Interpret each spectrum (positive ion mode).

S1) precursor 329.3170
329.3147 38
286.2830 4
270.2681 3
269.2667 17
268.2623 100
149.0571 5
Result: Tentatively N,N-dimethyl-3-(tetradecanoylamino)propan-1-amine oxide, CCCCCCCCCCCCCC(=O)NCCC[N+](C)(C)[O-] or a related isomer (C19H40N2O2, [M+H]+). This scan alone may not settle the call. (p = 0.60). RT = 5.2 min.
Possible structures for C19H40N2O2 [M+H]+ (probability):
  N,N-dimethyl-3-(tetradecanoylamino)propan-1-amine oxide, CCCCCCCCCCCCCC(=O)NCCC[N+](C)(C)[O-], p=60%
  other, p=40%
Peak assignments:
  329.3147 = C19H41N2O2+ (precursor)
  268.2623 = C17H34NO+

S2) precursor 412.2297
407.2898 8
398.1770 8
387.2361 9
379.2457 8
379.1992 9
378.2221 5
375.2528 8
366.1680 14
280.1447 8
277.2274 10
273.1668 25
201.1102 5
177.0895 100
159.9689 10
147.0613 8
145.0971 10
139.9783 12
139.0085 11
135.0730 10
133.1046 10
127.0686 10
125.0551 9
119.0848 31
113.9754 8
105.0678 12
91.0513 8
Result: Tentative composition C21H34NO7+. This scan alone may not settle the call. (p = 0.76). RT = 5.3 min.
Peak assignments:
  273.1668 = C14H25O5+
  201.1102 = C10H17O4+
  177.0895 = C11H13O2+
  119.0848 = C9H11+
  105.0678 = C8H9+

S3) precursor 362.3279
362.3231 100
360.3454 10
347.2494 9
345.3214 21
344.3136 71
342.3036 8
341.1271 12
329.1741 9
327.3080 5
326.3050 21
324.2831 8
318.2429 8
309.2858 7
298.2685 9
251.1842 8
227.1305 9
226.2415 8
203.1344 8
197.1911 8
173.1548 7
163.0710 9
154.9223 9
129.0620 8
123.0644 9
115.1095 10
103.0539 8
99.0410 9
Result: Tentative composition C20H44NO4+. (p = 0.60). RT = 5.3 min.
Peak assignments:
  362.3231 = C20H44NO4+ (precursor)
  344.3136 = C20H42NO3+
  326.3050 = C20H40NO2+
  197.1911 = C13H25O+
  123.0644 = C4H11O4+
  115.1095 = C7H15O+
  103.0539 = C8H7+

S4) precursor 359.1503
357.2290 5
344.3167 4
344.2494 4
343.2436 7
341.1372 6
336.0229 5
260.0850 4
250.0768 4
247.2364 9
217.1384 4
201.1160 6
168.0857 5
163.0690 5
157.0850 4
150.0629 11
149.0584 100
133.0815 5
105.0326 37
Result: Likely formula C20H22O6 ([M+H]+, ion C20H23O6+). This scan alone may not settle the call. (p = 0.70). RT = 5.4 min.
Possible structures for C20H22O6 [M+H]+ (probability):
  Triethylene glycol dibenzoate, O=C(OCCOCCOCCOC(=O)c1ccccc1)c1ccccc1, p=17%
  other, p=83%
Peak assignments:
  341.1372 = C20H21O5+
  157.0850 = C8H13O3+
  149.0584 = C9H9O2+
  105.0326 = C7H5O+

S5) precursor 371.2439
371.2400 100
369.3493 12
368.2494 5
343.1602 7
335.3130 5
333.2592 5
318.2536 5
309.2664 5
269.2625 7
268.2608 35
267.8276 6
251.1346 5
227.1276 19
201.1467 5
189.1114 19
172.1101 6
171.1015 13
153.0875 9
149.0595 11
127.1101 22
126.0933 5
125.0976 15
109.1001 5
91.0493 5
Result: Tentative composition C20H35O6+. This scan alone may not settle the call. RT = 5.5 min

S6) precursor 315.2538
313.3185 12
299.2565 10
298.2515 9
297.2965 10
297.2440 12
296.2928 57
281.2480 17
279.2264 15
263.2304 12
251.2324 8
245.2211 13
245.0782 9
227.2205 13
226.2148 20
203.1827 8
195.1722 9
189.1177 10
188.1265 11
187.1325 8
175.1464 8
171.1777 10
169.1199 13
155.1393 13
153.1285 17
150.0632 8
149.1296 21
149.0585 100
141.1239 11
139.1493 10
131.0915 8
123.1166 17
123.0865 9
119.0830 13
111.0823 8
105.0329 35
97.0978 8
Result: Tentative composition C18H35O4+. RT = 5.6 min

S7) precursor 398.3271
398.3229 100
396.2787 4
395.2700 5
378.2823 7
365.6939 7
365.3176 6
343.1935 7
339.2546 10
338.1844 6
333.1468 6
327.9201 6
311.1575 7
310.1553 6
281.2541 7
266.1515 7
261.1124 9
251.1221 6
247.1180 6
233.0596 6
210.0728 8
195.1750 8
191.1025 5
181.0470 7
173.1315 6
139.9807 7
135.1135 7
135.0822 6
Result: Tentative composition C23H44NO4+. This scan alone may not settle the call. RT = 5.6 min

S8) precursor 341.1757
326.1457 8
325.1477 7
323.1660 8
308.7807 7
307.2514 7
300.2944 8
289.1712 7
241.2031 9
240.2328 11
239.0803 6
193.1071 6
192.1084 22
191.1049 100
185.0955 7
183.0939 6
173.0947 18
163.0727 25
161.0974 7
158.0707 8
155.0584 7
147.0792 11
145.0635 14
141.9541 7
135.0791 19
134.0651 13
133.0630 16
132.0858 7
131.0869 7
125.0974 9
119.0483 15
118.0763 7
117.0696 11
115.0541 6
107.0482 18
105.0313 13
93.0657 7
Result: Tentatively Bisphenol A diglycidyl ether, CC(C)(c1ccc(OCC2CO2)cc1)c1ccc(OCC2CO2)cc1 or a related isomer (C21H24O4, [M+H]+). This scan alone may not settle the call. (p = 0.66). RT = 5.6 min.
Possible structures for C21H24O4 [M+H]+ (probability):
  Bisphenol A diglycidyl ether, CC(C)(c1ccc(OCC2CO2)cc1)c1ccc(OCC2CO2)cc1, p=29%
  CC(C)(c1ccc(OCC2CO2)cc1)c1ccc(OC2CCO2)cc1, p=3%
  other, p=68%
Peak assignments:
  323.1660 = C21H23O3+
  191.1049 = C12H15O2+
  185.0955 = C13H13O+
  173.0947 = C12H13O+
  163.0727 = C10H11O2+
  147.0792 = C10H11O+
  145.0635 = C10H9O+
  135.0791 = C9H11O+
  133.0630 = C9H9O+
  119.0483 = C8H7O+
  117.0696 = C9H9+
  115.0541 = C9H7+
  107.0482 = C7H7O+
  105.0313 = C7H5O+

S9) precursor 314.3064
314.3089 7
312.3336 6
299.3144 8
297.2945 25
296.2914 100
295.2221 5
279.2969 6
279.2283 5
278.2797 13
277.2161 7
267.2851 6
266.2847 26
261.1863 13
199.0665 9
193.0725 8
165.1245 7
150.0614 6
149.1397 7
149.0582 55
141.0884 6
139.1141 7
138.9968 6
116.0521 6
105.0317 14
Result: Tentative composition C19H40NO2+. This scan alone may not settle the call. (p = 0.67). RT = 5.6 min.
Peak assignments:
  296.2914 = C19H38NO+
  278.2797 = C19H36N+
  266.2847 = C18H36N+
  165.1245 = C11H17O+
  141.0884 = C8H13O2+

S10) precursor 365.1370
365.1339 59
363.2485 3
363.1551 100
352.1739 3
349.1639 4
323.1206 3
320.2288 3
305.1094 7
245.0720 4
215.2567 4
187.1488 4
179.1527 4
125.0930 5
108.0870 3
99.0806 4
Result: Tentative composition C20H22NaO5+. This ion alone may not settle the call. RT = 5.6 min

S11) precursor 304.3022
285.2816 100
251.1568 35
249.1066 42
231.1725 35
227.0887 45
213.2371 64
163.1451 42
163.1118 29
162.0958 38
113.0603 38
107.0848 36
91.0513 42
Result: Tentative composition C21H38N+. This scan alone may not settle the call. RT = 5.7 min

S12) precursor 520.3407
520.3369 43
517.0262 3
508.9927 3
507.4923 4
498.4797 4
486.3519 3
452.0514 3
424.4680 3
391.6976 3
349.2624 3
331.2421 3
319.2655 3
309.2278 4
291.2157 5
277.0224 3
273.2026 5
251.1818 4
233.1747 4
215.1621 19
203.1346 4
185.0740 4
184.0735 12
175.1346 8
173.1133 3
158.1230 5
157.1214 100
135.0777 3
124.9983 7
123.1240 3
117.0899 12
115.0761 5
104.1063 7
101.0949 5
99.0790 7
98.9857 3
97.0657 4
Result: Tentative composition C26H51NO7P+. (p = 0.61). RT = 5.7 min.
Peak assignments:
  520.3369 = C26H51NO7P+ (precursor)
  273.2026 = C15H29O4+
  233.1747 = C12H25O4+
  215.1621 = C12H23O3+
  157.1214 = C9H17O2+
  124.9983 = C2H6O4P+
  117.0899 = C6H13O2+
  115.0761 = C6H11O2+
  104.1063 = C5H14NO+
  101.0949 = C6H13O+
  99.0790 = C6H11O+

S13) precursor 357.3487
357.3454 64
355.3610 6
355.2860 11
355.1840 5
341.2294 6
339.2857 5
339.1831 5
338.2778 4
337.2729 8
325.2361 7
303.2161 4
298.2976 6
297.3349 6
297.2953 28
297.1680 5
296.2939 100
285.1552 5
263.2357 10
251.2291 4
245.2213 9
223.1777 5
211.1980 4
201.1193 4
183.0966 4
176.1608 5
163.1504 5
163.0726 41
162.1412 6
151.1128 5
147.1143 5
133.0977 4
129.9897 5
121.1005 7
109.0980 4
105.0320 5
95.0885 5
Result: Tentative composition C21H45N2O2+. (p = 0.58). RT = 5.8 min.
Possible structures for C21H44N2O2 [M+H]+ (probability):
  3-(hexadecanoylamino)-N,N-dimethylpropan-1-amine oxide, CCCCCCCCCCCCCCCC(=O)NCCC[N+](C)(C)[O-], p=14%
  N-[3-(2-hydroxyethylamino)propyl]hexadecanamide, CCCCCCCCCCCCCCCC(=O)NCCCNCCO, p=6%
  N-[2-(2-hydroxyethylamino)ethyl]heptadecanamide, CCCCCCCCCCCCCCCCC(=O)NCCNCCO, p=4%
  other, p=76%
Peak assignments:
  357.3454 = C21H45N2O2+ (precursor)
  296.2939 = C19H38NO+
  245.2213 = C13H29N2O2+
  151.1128 = C10H15O+
  147.1143 = C11H15+
  133.0977 = C5H13N2O2+
  121.1005 = C9H13+

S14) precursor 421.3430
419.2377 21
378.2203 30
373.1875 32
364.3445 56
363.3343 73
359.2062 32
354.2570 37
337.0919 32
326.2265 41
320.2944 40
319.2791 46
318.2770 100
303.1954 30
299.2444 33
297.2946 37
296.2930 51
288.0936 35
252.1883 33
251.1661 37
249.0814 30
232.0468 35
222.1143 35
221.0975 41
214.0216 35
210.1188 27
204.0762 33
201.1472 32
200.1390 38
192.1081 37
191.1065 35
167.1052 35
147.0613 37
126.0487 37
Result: The ion is C23H46N2NaO3+. This ion alone may not settle the call. RT = 5.8 min

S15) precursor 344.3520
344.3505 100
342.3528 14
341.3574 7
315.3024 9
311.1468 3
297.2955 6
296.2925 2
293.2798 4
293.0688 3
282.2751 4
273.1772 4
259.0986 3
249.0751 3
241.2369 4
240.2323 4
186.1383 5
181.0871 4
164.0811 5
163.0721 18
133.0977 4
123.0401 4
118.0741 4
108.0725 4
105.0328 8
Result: Tentative composition C21H46NO2+. This scan alone may not settle the call. RT = 5.8 min

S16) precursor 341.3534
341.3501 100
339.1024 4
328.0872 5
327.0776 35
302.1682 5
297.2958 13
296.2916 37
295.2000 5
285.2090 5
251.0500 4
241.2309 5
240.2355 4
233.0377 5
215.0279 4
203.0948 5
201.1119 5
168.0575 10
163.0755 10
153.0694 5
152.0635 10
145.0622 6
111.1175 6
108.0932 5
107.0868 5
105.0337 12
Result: Tentative composition C21H45N2O+. This scan alone may not settle the call. RT = 5.8 min

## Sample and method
Species: Homo sapiens
MS platform: maXis
Study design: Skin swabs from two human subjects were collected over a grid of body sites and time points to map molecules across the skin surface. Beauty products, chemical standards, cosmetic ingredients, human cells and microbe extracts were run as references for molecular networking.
Preparation in this study: Skin swab extracts analysed by LC-MS/MS on a Bruker maXis qTOF; reference samples (standards, microbial cultures) run in the same way.
Sample: material: skin swab
Project: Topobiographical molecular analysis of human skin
